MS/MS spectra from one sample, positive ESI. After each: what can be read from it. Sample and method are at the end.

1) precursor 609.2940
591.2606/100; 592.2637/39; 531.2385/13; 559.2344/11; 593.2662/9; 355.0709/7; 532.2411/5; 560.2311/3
Likely siloxane background ion. This scan alone may not settle the call. (p = 0.86). Eluted at 581 s.

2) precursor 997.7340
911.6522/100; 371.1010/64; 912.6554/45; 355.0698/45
Likely siloxane background ion. This scan alone may not settle the call. (p = 0.93). Eluted at 691 s.

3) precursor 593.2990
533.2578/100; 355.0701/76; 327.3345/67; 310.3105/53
Likely siloxane background ion. This scan alone may not settle the call. (p = 0.93). Eluted at 596 s.

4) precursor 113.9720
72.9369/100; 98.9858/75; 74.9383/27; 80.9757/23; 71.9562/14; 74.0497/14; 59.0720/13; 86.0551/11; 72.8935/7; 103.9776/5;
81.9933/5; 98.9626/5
Likely inorganic or metal-containing ion. (p = 0.80). Eluted at 724 s.

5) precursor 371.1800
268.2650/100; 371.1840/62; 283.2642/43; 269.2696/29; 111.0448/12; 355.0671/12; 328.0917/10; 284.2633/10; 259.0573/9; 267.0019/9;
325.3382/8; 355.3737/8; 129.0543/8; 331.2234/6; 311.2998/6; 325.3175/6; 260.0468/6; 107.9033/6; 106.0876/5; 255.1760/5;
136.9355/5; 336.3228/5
Likely siloxane background ion. This scan alone may not settle the call. (p = 0.93). Eluted at 512 s.

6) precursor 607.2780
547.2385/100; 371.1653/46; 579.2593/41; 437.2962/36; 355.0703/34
Likely siloxane background ion. This scan alone may not settle the call. (p = 0.93). Eluted at 543 s.

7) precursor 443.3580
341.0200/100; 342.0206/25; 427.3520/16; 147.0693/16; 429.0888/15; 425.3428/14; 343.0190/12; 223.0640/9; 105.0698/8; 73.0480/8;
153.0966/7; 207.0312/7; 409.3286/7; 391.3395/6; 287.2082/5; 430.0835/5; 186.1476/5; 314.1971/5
Likely siloxane background ion. (p = 0.95). Eluted at 560 s.

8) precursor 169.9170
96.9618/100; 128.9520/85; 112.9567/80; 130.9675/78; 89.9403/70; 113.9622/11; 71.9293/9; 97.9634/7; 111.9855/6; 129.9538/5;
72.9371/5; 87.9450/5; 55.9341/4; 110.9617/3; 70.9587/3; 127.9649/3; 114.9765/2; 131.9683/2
Likely inorganic or metal-containing ion. (p = 0.80). Eluted at 727 s.

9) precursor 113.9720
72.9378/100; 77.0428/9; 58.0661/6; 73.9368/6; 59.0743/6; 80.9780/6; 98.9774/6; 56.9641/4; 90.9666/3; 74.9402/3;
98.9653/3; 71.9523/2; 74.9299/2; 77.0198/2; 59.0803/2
Likely inorganic or metal-containing ion. (p = 0.80). Eluted at 760 s.

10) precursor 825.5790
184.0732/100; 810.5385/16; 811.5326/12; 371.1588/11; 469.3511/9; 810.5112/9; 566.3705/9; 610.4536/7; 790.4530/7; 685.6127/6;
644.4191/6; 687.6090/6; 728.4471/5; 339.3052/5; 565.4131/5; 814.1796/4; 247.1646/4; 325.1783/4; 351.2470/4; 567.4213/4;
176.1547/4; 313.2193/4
Ion C45H82N2O9P+, likely [M+NH4]+ of C45H78NO9P; structure open. (p = 0.74). Eluted at 516 s.
Annotated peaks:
- 184.0732: C5H15NO4P+
- 247.1646: C11H23N2O4+
- 339.3052: C25H39+

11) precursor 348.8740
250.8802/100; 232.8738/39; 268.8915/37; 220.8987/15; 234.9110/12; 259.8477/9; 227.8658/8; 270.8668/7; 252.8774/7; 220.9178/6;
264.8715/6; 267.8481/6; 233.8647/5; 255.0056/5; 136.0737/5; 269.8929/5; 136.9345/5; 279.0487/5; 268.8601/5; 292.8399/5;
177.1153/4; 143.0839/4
Likely inorganic or metal-containing ion. (p = 0.65). Eluted at 705 s.

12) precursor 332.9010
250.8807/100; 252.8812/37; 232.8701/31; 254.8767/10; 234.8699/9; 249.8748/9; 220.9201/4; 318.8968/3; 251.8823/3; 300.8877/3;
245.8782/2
Likely inorganic or metal-containing ion. (p = 0.80). Eluted at 705 s.

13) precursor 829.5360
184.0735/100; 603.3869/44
Likely siloxane background ion. This scan alone may not settle the call. (p = 0.93). Eluted at 580 s.

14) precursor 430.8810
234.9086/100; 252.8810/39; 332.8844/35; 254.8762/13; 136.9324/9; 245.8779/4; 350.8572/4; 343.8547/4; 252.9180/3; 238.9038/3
Likely inorganic or metal-containing ion. (p = 0.80). Eluted at 698 s.

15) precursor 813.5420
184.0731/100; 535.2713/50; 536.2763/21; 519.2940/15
Likely siloxane background ion. This scan alone may not settle the call. (p = 0.93). Eluted at 604 s.

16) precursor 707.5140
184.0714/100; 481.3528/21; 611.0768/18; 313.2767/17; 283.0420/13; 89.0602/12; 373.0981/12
Tentative composition C40H72N2O6P+. Eluted at 552 s.

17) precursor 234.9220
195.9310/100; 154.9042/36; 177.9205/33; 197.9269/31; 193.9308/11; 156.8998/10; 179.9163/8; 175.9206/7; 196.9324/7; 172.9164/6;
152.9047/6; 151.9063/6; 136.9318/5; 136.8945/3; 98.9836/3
Likely inorganic or metal-containing ion. (p = 0.80). Eluted at 697 s.

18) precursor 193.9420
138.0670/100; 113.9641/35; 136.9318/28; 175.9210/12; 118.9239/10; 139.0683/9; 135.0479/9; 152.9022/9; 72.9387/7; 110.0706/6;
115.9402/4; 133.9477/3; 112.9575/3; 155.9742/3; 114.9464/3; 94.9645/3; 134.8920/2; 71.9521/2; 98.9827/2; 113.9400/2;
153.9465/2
Likely inorganic or metal-containing ion. (p = 0.80). Eluted at 726 s.

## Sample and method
Organism: Camellia sinensis
Material: green tea
Data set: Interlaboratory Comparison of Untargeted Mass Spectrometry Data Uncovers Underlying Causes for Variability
Keywords: natural products, green tea, comparison
